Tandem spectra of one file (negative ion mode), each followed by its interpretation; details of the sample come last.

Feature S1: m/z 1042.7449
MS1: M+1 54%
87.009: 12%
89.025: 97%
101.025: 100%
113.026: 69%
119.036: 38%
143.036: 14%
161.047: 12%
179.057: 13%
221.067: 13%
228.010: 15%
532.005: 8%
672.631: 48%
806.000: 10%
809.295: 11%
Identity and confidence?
Fragments with one fitting formula: 89.025 C3H5O3-, 87.009 C3H3O3-. No formula scored well. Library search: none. tR 23.5 min. Collision energy 30.

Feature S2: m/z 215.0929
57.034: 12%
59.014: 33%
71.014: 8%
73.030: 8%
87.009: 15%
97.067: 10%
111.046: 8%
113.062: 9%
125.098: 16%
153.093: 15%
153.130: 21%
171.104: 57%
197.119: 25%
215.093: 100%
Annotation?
Best ion formula, uncertain: C10H15O5-. The spectrum may be mixed. tR 23.8 min. Collision energy 30.
Assigned peaks: 57.034 C3H5O-; 59.014 C2H3O2-; 71.014 C3H3O2-; 73.030 C3H5O2-; 87.009 C3H3O3-; 97.067 C6H9O-; 111.046 C6H7O2-; 125.098 C8H13O- (loss of C2H2O4); 153.093 C9H13O2- (loss of CH2O3); 171.104 C9H15O3- (loss of CO2); 215.093 C10H15O5- (precursor)

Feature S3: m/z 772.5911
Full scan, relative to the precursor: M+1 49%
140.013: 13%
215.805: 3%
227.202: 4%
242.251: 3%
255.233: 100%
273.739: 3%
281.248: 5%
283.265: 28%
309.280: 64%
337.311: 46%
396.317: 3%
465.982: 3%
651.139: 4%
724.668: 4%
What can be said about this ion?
C43H83NO8P-; most likely C43H84NO8P as [M-H]-. No structure assigned. Class: Glycerophospholipids. tR 23.8 min. Collision energy 30.
Assigned peaks: 140.013 C2H7NO4P-; 227.202 C14H27O2-; 255.233 C16H31O2-; 281.248 C18H33O2-; 283.265 C18H35O2-; 309.280 C20H37O2-; 337.311 C22H41O2-

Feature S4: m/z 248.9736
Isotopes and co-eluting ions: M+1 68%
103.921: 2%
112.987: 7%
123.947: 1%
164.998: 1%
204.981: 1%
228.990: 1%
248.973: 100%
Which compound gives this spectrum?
Reads as inorganic or metal-containing ion. tR 23.9 min. Collision energy 30.

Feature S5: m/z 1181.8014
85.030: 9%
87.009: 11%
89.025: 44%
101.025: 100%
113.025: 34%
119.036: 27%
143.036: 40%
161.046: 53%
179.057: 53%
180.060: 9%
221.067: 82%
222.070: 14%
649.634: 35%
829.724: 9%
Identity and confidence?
[M+HCOO]- of C60H113NO18; a weak lead is CCCCCCCCCCCCCC=CC(O)C(COC1OC(COC2OC(CO)C(OC3OC(CO)C(O)C(O)C3O)C(O)C2O)C(O)C(O)C1O)NC(=O)CCCCCCCCCCCCCCCCCCCCCCC or something close to it. Class: Sphingolipids. The selected precursor is its M+1 isotope peak. tR 23.9 min. Collision energy 30.

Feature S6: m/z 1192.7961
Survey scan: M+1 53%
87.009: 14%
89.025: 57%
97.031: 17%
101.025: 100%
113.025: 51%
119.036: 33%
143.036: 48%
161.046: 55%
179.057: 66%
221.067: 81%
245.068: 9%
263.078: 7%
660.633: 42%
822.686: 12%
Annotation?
[M+CH3COO]- of C60H111NO18; a weak lead is iGb3Cer d18:1/24:1, CCCCCCCCC=CCCCCCCCCCCCCCC(=O)NC(COC1OC(CO)C(OC2OC(CO)C(O)C(OC3OC(CO)C(O)C(O)C3O)C2O)C(O)C1O)C(O)C=CCCCCCCCCCCCCC or something close to it. Class: Sphingolipids. tR 24.0 min. Collision energy 30.
Assigned peaks: 87.009 C3H3O3-; 89.025 C3H5O3-; 97.031 C5H5O2-; 101.025 C4H5O3-; 113.025 C5H5O3-; 119.036 C4H7O4-; 143.036 C6H7O4-; 161.046 C6H9O5-; 179.057 C6H11O6-; 221.067 C8H13O7-; 245.068 C10H13O7-; 263.078 C10H15O8-; 822.686 C49H92NO8-

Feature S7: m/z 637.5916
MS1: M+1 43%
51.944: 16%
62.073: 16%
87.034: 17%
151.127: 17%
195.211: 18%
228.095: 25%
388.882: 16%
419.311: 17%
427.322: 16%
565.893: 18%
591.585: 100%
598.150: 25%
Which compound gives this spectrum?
Losses from the precursor: CH2O2 to 591.585. Ranked ion formulas (unconfirmed): C39H77N2O4-, score 0.31. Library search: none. tR 24.0 min. Collision energy 30.

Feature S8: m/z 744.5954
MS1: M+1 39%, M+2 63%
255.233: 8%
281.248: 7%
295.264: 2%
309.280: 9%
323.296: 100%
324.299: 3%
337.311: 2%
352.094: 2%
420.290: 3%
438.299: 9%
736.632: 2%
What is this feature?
No formula scored well. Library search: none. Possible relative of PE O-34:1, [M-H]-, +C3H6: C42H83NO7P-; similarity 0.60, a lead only. tR 24.1 min. Collision energy 30.

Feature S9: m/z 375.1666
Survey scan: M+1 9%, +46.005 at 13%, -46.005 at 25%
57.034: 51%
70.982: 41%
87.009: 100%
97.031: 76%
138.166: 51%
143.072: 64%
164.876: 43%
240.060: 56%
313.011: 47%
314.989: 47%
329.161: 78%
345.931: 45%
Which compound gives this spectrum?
Best ion formula, uncertain: C17H27O9-. tR 24.1 min. Collision energy 30.
Assigned peaks: 57.034 C3H5O-; 87.009 C3H3O3-; 97.031 C5H5O2-; 143.072 C7H11O3-; 329.161 C16H25O7- (loss of CH2O2)

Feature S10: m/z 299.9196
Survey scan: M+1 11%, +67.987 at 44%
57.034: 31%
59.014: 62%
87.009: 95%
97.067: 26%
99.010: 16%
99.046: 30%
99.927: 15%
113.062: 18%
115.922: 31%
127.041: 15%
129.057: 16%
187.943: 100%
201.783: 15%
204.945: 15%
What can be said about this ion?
Fragments with one fitting formula: 87.009 C3H3O3-, 59.014 C2H3O2-, 57.034 C3H5O-. No formula scored well. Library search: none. tR 24.3 min. Collision energy 30.

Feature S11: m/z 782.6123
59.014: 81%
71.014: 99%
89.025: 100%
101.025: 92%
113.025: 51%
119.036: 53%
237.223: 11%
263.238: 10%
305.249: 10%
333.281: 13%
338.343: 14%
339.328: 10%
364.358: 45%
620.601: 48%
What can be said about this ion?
Fragments with one fitting formula: 89.025 C3H5O3-, 71.014 C3H3O2-, 59.014 C2H3O2-. No formula scored well. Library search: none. The spectrum may be mixed. tR 24.3 min. Collision energy 30.

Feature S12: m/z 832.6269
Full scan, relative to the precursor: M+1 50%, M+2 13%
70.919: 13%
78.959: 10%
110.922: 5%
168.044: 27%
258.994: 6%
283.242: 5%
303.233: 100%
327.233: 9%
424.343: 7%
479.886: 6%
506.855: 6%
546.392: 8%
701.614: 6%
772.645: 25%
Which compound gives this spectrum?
C49H87NO7P-; most likely C49H88NO7P as [M-H]-. No structure assigned. Class: Glycerophospholipids. tR 24.4 min. Collision energy 30.
Assigned peaks: 78.959 O3P-; 168.044 C4H11NO4P-; 283.242 C21H31-; 303.233 C20H31O2-; 327.233 C22H31O2-; 424.343 C25H46NO4-; 546.392 C29H57NO6P-

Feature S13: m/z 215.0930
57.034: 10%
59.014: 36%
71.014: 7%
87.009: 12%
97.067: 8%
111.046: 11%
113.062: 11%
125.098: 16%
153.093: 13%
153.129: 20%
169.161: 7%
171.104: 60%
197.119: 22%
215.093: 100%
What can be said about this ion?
Best ion formula, uncertain: C10H15O5-. The call may need more than this one scan. The spectrum may be mixed. tR 24.4 min. Collision energy 30.
Assigned peaks: 57.034 C3H5O-; 59.014 C2H3O2-; 71.014 C3H3O2-; 87.009 C3H3O3-; 113.062 C6H9O2-; 125.098 C8H13O- (loss of C2H2O4); 153.093 C9H13O2- (loss of CH2O3); 171.104 C9H15O3- (loss of CO2); 215.093 C10H15O5- (precursor)

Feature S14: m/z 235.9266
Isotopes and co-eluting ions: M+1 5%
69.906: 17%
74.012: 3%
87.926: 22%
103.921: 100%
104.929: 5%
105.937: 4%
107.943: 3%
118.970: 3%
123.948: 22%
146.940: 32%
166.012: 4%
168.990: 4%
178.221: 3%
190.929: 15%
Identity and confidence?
Reads as inorganic or metal-containing ion. tR 24.6 min. Collision energy 30.

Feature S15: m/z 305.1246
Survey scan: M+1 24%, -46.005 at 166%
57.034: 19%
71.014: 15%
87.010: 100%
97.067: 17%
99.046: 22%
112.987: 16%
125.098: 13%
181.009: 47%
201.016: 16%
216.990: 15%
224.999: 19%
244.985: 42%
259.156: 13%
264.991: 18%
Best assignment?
Best ion formula, uncertain: C13H21O8-. Another ion of the same compound would help confirm this. tR 24.7 min. Collision energy 30.

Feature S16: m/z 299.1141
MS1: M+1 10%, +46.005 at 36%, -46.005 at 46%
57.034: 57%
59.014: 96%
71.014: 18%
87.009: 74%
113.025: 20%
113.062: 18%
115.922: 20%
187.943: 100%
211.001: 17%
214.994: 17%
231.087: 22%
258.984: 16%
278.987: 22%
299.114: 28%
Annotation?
Ion formula C14H19O7-; adduct and structure open. A better scan would help confirm this. tR 24.7 min. Collision energy 30.
Assigned peaks: 57.034 C3H5O-; 59.014 C2H3O2-; 71.014 C3H3O2-; 87.009 C3H3O3-; 113.025 C5H5O3-; 113.062 C6H9O2-; 231.087 C10H15O6- (loss of C4H4O); 299.114 C14H19O7- (precursor)

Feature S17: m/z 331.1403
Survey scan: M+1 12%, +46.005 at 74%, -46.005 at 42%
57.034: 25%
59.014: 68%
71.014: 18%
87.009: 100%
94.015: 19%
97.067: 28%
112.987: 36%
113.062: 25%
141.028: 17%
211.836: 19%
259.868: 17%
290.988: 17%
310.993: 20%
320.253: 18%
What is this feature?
Best ion formula, uncertain: C15H23O8-. tR 24.8 min. Collision energy 30.

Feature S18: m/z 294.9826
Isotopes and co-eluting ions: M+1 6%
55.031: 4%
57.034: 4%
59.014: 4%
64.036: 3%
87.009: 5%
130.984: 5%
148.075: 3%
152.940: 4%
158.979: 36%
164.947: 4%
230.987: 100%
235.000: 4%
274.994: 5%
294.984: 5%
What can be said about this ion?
Reads as inorganic or metal-containing ion. tR 24.8 min. Collision energy 30.

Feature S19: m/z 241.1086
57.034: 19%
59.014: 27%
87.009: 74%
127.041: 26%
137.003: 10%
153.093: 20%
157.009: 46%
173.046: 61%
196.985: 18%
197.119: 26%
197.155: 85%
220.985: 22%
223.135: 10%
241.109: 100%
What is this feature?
Best ion formula, uncertain: C12H17O5-. Another ion of the same compound would help confirm this. The spectrum may be mixed. tR 24.9 min. Collision energy 30.
Assigned peaks: 57.034 C3H5O-; 59.014 C2H3O2-; 87.009 C3H3O3-; 127.041 C6H7O3-; 153.093 C9H13O2- (loss of C3H4O3); 173.046 C7H9O5- (loss of C5H8); 197.119 C11H17O3- (loss of CO2); 241.109 C12H17O5- (precursor)

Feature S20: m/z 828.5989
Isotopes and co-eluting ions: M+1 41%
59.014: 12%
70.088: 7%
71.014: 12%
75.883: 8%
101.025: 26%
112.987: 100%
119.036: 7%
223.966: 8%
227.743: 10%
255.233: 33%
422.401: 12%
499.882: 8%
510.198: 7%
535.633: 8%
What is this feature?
Fragments with one fitting formula: 71.014 C3H3O2-, 59.014 C2H3O2-. No formula scored well. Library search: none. tR 25.0 min. Collision energy 30.

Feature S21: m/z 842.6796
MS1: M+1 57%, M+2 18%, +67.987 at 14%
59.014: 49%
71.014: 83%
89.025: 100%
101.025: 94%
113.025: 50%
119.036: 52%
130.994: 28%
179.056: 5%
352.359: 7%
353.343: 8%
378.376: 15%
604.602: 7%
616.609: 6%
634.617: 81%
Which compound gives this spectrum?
Fragments with one fitting formula: 89.025 C3H5O3-, 71.014 C3H3O2-, 59.014 C2H3O2-. No formula scored well. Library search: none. tR 25.1 min. Collision energy 30.

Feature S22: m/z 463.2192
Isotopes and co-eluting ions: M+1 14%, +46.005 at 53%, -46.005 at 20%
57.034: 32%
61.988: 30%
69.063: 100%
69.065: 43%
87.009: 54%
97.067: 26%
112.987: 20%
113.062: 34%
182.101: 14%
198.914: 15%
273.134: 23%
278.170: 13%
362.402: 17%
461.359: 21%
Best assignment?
Fragments with one fitting formula: 87.009 C3H3O3-, 57.034 C3H5O-. No formula scored well. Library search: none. tR 25.1 min. Collision energy 30.

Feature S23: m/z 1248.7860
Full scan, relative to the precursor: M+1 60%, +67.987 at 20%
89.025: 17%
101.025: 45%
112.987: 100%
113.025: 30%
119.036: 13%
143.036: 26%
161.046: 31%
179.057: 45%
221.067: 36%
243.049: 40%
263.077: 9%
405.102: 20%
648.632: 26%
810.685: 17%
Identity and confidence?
Ion formula C62H115NNaO22-; adduct and structure open. Another ion of the same compound would help confirm this. tR 25.2 min. Collision energy 30.
Assigned peaks: 89.025 C3H5O3-; 101.025 C4H5O3-; 113.025 C5H5O3-; 119.036 C4H7O4-; 143.036 C6H7O4-; 161.046 C6H9O5-; 179.057 C6H11O6-; 221.067 C8H13O7-; 243.049 C8H12NaO7-; 263.077 C10H15O8-; 405.102 C14H22NaO12-; 810.685 C48H92NO8-

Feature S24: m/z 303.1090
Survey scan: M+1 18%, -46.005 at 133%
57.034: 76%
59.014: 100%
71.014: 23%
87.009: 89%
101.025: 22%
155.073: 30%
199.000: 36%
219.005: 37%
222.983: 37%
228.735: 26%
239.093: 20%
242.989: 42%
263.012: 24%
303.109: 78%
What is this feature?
Losses from the precursor: CH2O2 + H2O to 239.093. Ranked ion formulas (unconfirmed): C13H19O8-, score 0.66; C14H15N4O4-, score 0.10. If C13H19O8-: fragments: 239.093 C12H15O5-, 101.025 C4H5O3-, 87.009 C3H3O3-, 71.014 C3H3O2-, 59.014 C2H3O2-, 57.034 C3H5O-. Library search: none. tR 25.4 min. Collision energy 30.

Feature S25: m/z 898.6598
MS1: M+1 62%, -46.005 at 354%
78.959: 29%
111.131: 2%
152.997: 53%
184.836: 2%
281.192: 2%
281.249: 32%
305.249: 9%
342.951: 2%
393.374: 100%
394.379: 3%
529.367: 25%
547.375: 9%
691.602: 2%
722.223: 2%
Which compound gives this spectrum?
Best ion formula, uncertain: C50H93NO10P-. tR 25.5 min. Collision energy 30.
Assigned peaks: 78.959 O3P-; 152.997 C3H6O5P-; 281.249 C18H33O2-; 305.249 C20H33O2-; 393.374 C26H49O2-; 529.367 C29H54O6P-; 547.375 C29H56O7P-

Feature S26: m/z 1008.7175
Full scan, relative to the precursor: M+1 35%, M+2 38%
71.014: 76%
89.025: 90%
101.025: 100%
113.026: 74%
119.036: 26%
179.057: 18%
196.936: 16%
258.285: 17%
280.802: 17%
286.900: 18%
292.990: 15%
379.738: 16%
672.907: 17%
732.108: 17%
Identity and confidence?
Fragments with one fitting formula: 119.036 C5H3N4-, 89.025 C3H5O3-, 71.014 C3H3O2-. No formula scored well. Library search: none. tR 25.5 min. Collision energy 30.

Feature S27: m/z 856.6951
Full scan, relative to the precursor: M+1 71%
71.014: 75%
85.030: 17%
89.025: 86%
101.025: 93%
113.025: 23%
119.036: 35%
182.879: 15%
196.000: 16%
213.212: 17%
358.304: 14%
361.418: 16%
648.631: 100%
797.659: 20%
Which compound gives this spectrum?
Fragments with one fitting formula: 89.025 C3H5O3-, 85.030 C4H5O2-, 71.014 C3H3O2-. No formula scored well. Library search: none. tR 25.5 min. Collision energy 30.

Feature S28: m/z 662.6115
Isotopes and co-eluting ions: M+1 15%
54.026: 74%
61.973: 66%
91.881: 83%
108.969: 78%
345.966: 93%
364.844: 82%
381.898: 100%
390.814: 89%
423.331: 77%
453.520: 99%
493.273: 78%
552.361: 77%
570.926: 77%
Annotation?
Reads as inorganic or metal-containing ion. tR 25.7 min. Collision energy 30.

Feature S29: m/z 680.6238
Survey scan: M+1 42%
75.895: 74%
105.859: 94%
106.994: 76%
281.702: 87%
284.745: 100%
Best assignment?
Reads as inorganic or metal-containing ion. tR 25.7 min. Collision energy 30.

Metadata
Sample origin: Homo sapiens
Instrument: Thermo Q Exactive Orbitrap
Sample metadata: extract: methanol/MTBE/water lipid extraction (upper MTBE phase); strain: MiaPaCa-2; material: pancreatic cancer cells; chromatography: Reversed phase; Cadenza CD-C18 HPLC column (3.0 μm) 2.0 mm i.d. x 150 mm length (Imtakt, CD025)
Dataset: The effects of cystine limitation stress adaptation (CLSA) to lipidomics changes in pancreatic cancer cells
